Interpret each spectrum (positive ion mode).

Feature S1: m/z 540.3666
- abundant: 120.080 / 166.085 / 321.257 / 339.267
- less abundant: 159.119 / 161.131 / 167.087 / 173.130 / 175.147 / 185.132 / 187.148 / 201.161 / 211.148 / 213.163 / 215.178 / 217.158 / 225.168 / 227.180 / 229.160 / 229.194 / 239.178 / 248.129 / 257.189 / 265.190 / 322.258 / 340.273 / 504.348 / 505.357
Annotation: [M+H]+ of C33H49NO5, probably Phe-DCA, CC(CCC(=O)NC(Cc1ccccc1)C(=O)O)C1CCC2C3CCC4CC(O)CCC4(C)C3CC(O)C12C. Likely class: Steroids and steroid derivatives. (p = 0.71). Retention 5.7 min.
Peak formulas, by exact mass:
  m/z 120.080 C8H10N+ phenylalanine immonium
  m/z 166.085 C9H12NO2+ (*NC(Cc1ccccc1)C(=O)O)
  m/z 185.132 C14H17+
  m/z 187.148 C14H19+
  m/z 211.148 C16H19+
  m/z 213.163 C16H21+
  m/z 217.158 C15H21O+
  m/z 227.180 C17H23+
  m/z 229.160 C16H21O+
  m/z 229.194 C17H25+
  m/z 239.178 C18H23+
  m/z 257.189 C18H25O+
  m/z 321.257 C24H33+
  m/z 339.267 C24H35O+
  m/z 504.348 C33H46NO3+ loss of 2 H2O
Structure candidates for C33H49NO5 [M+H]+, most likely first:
  Phe-DCA, CC(CCC(=O)NC(Cc1ccccc1)C(=O)O)C1CCC2C3CCC4CC(O)CCC4(C)C3CC(O)C12C, p=71%
  Phenylalanine conjugated chenodeoxycholic acid, CC(CCC(=O)NC(Cc1ccccc1)C(=O)O)C1CCC2C3C(O)CC4CC(O)CCC4(C)C3CCC12C, p=4%
  other, p=25%

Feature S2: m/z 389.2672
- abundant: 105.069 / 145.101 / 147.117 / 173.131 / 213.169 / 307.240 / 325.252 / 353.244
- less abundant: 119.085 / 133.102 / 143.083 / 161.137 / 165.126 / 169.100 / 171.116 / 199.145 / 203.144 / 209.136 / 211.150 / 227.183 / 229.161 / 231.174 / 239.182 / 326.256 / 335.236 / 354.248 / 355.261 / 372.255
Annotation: Composition C24H37O4+; not identified further. This scan alone may not settle the call. Retention 5.7 min.

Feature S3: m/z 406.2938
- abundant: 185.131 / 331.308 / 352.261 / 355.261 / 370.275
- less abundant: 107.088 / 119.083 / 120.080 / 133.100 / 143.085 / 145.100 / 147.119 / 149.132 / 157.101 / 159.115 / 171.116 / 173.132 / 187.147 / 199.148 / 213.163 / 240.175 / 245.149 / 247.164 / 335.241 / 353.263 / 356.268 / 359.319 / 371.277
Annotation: Ion formula probably C24H40NO4+. Retention 5.8 min.

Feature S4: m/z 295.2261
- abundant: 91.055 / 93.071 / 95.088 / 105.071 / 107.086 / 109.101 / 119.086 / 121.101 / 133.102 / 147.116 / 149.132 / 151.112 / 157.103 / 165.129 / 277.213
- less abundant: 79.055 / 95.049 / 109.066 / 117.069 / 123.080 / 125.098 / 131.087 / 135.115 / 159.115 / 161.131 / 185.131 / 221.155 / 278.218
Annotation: Likely formula C18H30O3 ([M+H]+, ion C18H31O3+). Retention 5.8 min.

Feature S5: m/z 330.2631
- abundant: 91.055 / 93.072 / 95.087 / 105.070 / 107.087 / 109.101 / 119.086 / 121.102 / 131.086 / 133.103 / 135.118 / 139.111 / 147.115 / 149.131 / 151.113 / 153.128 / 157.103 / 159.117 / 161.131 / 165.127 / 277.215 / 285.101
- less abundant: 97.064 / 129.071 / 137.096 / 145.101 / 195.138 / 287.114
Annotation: Composition C18H36NO4+; not identified further. This scan alone may not settle the call. Retention 5.8 min.

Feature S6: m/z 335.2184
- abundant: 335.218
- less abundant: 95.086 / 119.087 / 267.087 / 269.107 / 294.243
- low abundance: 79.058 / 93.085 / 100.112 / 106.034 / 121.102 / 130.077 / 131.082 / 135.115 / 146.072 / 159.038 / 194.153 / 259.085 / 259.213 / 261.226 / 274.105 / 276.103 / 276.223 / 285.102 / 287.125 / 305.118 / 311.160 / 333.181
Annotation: Composition C18H32NaO4+; not identified further. This ion alone may not settle the call. Retention 5.8 min.

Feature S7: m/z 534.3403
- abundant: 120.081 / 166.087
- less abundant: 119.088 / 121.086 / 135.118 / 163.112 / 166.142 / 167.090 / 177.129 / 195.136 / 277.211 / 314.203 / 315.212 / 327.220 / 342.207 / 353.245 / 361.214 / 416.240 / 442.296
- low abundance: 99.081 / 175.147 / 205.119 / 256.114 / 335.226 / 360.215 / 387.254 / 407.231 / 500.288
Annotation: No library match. No formula scored well. Small ions: 163.112 C11H15O+, 120.081 C8H10N+. Possible markers: 120.081 (phenylalanine immonium). Retention 5.9 min.

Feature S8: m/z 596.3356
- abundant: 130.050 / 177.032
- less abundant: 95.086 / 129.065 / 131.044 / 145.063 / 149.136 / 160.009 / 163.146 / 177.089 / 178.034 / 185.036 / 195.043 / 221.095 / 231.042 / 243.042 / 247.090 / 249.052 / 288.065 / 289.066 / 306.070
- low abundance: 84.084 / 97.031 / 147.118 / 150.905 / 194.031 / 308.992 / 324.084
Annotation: Likely formula C30H49N3O7S ([M+H]+, ion C30H50N3O7S+). (p = 0.83). Retention 5.9 min.
Peak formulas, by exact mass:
  m/z 95.086 C7H11+
  m/z 129.065 C5H9N2O2+
  m/z 130.050 C5H8NO3+
  m/z 131.044 C4H7N2O3+
  m/z 145.063 C8H7N3+•
  m/z 177.032 C5H9N2O3S+
  m/z 247.090 C13H15N2OS+
Structure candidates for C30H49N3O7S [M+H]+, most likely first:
  CC(C)=CCCC(C)=CCCC(C)=CCCC(C)=CCS(=O)CC(NC(=O)CCC(N)C(=O)O)C(=O)NCC(=O)O (in silico), p=21%
  other, p=79%

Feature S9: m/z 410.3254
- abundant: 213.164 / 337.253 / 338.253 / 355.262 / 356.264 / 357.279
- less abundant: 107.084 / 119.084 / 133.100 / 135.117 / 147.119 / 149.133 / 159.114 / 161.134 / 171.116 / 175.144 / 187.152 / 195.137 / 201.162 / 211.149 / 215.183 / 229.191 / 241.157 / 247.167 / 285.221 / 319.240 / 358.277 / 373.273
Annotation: Composition C24H44NO4+; not identified further. This scan alone may not settle the call. Some main peaks are unassigned, so the spectrum may be mixed. Retention 6.0 min.

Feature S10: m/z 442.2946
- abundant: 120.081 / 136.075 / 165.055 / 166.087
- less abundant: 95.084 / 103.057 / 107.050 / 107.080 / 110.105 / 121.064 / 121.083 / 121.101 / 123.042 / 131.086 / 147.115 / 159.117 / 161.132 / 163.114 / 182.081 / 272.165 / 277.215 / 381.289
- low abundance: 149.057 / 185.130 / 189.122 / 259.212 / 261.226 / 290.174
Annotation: Likely formula C27H39NO4 ([M+H]+, ion C27H40NO4+). (p = 0.93). Retention 6.1 min.
Peak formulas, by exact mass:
  m/z 107.050 C7H7O+
  m/z 120.081 C8H10N+
  m/z 121.064 C8H9O+
  m/z 121.101 C9H13+
  m/z 136.075 C8H10NO+
  m/z 159.117 C12H15+
  m/z 161.132 C12H17+
  m/z 165.055 C9H9O3+
  m/z 182.081 C9H12NO3+
  m/z 272.165 C17H22NO2+ loss of C10H18O2
  m/z 277.215 C18H29O2+ loss of C9H11NO2
  m/z 290.174 C17H24NO3+ loss of C10H16O

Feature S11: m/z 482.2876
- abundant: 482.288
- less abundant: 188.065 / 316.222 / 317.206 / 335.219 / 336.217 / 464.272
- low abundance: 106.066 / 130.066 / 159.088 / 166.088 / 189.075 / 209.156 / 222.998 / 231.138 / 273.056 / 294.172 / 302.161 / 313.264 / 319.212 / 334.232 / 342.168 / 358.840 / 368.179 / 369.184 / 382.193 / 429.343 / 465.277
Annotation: Likely formula C27H41NO5 ([M+Na]+, ion C27H41NNaO5+). Likely class: Carboxylic acids and derivatives. This ion alone may not settle the call. (p = 0.86). Retention 6.1 min.
Peak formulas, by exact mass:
  m/z 189.075 C8H13O5+
  m/z 231.138 C15H19O2+
  m/z 335.219 C18H32NaO4+ loss of C9H9NO
  m/z 336.217 C19H30NO4+ loss of C8H11NaO
  m/z 482.288 C27H41NNaO5+ precursor

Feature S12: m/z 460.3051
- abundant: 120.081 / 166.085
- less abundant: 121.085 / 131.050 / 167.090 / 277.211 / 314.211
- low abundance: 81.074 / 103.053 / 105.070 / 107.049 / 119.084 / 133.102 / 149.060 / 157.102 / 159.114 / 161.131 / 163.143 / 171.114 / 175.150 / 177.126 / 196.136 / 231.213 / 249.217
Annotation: Likely formula C27H41NO5 ([M+H]+, ion C27H42NO5+). Likely class: Carboxylic acids and derivatives. (p = 0.88). Retention 6.1 min.
Peak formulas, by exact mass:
  m/z 105.070 C8H9+
  m/z 120.081 C8H10N+
  m/z 131.050 C9H7O+
  m/z 166.085 C9H12NO2+
  m/z 314.211 C20H28NO2+ loss of C7H14O3

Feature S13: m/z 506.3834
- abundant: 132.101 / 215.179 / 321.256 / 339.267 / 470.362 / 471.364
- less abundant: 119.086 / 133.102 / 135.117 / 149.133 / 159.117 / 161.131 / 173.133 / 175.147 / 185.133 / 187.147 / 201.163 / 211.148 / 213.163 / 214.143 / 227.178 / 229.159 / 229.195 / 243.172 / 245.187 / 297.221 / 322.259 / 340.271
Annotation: [M+H]+ of C30H51NO5; probably leucinodeoxycholic acid, CC(C)CC(NC(=O)CCC(C)C1CCC2C3CCC4CC(O)CCC4(C)C3CC(O)C12C)C(=O)O or a near isomer. Likely class: Steroids and steroid derivatives. (p = 0.75). Retention 6.2 min.
Peak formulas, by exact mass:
  m/z 119.086 C9H11+
  m/z 132.101 C6H14NO2+
  m/z 135.117 C10H15+
  m/z 149.133 C11H17+
  m/z 159.117 C12H15+
  m/z 161.131 C12H17+
  m/z 173.133 C13H17+
  m/z 175.147 C13H19+
  m/z 185.133 C14H17+
  m/z 187.147 C14H19+
  m/z 201.163 C15H21+
  m/z 211.148 C16H19+
  m/z 213.163 C16H21+
  m/z 214.143 C11H20NO3+
  m/z 215.179 C16H23+
  m/z 227.178 C17H23+
  m/z 229.159 C16H21O+
  m/z 229.195 C17H25+
  m/z 470.362 C30H48NO3+ loss of 2 H2O
Structure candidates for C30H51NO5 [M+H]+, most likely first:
  leucinodeoxycholic acid, CC(C)CC(NC(=O)CCC(C)C1CCC2C3CCC4CC(O)CCC4(C)C3CC(O)C12C)C(=O)O, p=75%
  Ile-DCA, CCC(C)C(NC(=O)CCC(C)C1CCC2C3CCC4CC(O)CCC4(C)C3CC(O)C12C)C(=O)O, p=3%
  other, p=22%

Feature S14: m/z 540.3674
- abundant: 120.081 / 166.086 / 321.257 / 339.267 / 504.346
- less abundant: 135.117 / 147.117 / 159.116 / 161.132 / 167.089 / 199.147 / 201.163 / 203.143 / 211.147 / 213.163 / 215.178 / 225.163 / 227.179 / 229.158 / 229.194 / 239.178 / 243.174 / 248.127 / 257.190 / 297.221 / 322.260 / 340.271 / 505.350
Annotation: [M+H]+ of C33H49NO5, probably Phe-DCA, CC(CCC(=O)NC(Cc1ccccc1)C(=O)O)C1CCC2C3CCC4CC(O)CCC4(C)C3CC(O)C12C. Likely class: Steroids and steroid derivatives. (p = 0.73). Retention 6.3 min.
Peak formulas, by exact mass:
  m/z 120.081 C8H10N+ phenylalanine immonium
  m/z 135.117 C10H15+
  m/z 147.117 C11H15+
  m/z 159.116 C12H15+
  m/z 161.132 C12H17+
  m/z 166.086 C9H12NO2+ (*NC(Cc1ccccc1)C(=O)O)
  m/z 199.147 C15H19+
  m/z 201.163 C15H21+
  m/z 203.143 C14H19O+
  m/z 211.147 C16H19+
  m/z 213.163 C16H21+
  m/z 215.178 C16H23+
  m/z 225.163 C17H21+
  m/z 227.179 C17H23+
  m/z 229.158 C16H21O+
  m/z 229.194 C17H25+
  m/z 239.178 C18H23+
  m/z 243.174 C17H23O+
  m/z 248.127 C14H18NO3+ (*C(C)CCC(=O)NC(Cc1ccccc1)C(=O)O)
  m/z 257.190 C18H25O+
  m/z 297.221 C21H29O+
  m/z 321.257 C24H33+
  m/z 339.267 C24H35O+
  m/z 504.346 C33H46NO3+ loss of 2 H2O
Structure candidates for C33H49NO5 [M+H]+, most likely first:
  Phe-DCA, CC(CCC(=O)NC(Cc1ccccc1)C(=O)O)C1CCC2C3CCC4CC(O)CCC4(C)C3CC(O)C12C, p=73%
  Phenylalanine conjugated chenodeoxycholic acid, CC(CCC(=O)NC(Cc1ccccc1)C(=O)O)C1CCC2C3C(O)CC4CC(O)CCC4(C)C3CCC12C, p=4%
  other, p=23%

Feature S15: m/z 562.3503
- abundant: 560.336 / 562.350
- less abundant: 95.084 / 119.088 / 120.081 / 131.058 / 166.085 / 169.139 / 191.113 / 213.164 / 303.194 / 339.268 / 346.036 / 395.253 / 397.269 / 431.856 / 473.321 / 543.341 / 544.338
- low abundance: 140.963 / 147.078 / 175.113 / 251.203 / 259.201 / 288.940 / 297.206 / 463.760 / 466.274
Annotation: Composition C33H49NNaO5+; not identified further. This scan alone may not settle the call. Retention 6.3 min.

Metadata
Organism or sample type: Mus musculus
Instrument: impact
Sample metadata: method: C18 RP-UHPLC, Bruker Maxis Impact, positive ESI; health: healthy; extract: methanol-water (1:1); material: caecum tissue
Study: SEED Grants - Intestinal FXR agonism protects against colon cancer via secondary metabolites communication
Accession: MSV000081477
